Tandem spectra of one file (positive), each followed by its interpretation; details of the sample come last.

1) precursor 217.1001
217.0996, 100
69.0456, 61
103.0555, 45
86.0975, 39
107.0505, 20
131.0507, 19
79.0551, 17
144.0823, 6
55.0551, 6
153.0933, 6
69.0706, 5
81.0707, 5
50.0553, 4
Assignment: By mass alone: 81.0707 C6H9+, 79.0551 C6H7+, 69.0706 C5H9+, 69.0456 C3H5N2+, 55.0551 C4H7+. Retention 3.5 min.

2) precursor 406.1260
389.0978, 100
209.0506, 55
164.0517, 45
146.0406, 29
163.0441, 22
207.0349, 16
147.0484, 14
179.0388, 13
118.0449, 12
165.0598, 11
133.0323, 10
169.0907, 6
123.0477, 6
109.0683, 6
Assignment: Mass differences fit NH3 to 389.0978. Retention 4.4 min.

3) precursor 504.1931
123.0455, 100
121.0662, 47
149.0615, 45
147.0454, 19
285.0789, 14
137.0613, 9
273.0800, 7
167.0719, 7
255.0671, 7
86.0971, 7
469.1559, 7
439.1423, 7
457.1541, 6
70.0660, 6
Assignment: By mass alone: 86.0971 C5H12N+, 70.0660 C4H8N+. Retention 4.0 min.

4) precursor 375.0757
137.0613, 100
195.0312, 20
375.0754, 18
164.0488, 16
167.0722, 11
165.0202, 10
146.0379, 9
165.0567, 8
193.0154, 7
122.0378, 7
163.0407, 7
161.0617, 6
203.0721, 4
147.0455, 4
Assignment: Ranked ion formulas (unconfirmed): C16H15N4O5S+ 0.12. Retention 3.9 min.

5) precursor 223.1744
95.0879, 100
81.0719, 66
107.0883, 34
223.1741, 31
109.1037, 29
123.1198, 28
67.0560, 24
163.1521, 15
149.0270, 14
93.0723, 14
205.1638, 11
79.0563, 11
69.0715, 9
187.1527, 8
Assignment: Mass differences fit H2O to 205.1638, C2H4O2 to 163.1521. Retention 4.1 min.

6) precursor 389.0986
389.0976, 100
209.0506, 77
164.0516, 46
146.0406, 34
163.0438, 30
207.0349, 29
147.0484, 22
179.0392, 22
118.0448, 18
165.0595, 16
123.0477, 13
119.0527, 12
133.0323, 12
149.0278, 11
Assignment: Ranked ion formulas (unconfirmed): C19H18FN2O4S+ 0.56. Top candidate: [M+H]+ of C19H17FN2O4S. Retention 4.4 min.

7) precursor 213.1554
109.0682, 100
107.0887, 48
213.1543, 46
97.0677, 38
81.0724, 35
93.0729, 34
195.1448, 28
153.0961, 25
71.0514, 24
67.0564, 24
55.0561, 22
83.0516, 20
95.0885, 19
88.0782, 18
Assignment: Mass differences fit H2O to 195.1448. Retention 4.1 min.

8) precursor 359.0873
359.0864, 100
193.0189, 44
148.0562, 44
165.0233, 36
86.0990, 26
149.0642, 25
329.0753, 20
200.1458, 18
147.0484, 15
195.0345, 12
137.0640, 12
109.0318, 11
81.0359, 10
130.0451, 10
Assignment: Mass differences fit CH2O to 329.0753. Ranked ion formulas (unconfirmed): C18H16FN2O3S+ 0.09. Retention 4.1 min.

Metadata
Species: Mus musculus
MS platform: Q Exactive
Study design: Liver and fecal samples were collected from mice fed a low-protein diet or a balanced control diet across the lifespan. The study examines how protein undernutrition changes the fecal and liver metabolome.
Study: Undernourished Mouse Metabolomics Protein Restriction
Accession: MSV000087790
